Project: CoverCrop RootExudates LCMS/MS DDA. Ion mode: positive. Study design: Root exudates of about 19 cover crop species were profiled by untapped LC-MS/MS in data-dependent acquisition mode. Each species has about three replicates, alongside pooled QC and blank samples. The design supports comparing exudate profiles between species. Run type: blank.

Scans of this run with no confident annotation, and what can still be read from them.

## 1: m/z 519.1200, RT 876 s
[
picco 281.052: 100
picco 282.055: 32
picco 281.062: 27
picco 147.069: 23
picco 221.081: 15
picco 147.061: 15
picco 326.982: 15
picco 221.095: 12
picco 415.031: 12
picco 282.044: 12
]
Reads as siloxane background ion. A better scan would help confirm this. (p = 0.93)

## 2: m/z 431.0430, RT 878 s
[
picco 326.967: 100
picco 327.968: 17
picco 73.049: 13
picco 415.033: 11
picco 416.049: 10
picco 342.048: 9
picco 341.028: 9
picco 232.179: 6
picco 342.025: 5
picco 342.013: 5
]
Reads as inorganic or metal-containing ion. (p = 0.80)

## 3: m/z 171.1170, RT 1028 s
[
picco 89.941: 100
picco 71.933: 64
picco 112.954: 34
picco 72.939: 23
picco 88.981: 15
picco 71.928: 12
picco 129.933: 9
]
Reads as inorganic or metal-containing ion. (p = 0.80)

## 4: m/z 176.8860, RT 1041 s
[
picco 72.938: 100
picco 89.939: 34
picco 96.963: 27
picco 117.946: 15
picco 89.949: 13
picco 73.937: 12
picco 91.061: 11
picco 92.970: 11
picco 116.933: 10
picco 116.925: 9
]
Reads as inorganic or metal-containing ion. (p = 0.65)

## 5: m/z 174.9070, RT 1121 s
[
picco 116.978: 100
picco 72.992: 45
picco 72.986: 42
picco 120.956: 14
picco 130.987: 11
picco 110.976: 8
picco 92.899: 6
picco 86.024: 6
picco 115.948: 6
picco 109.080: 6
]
Reads as inorganic or metal-containing ion. (p = 0.65)
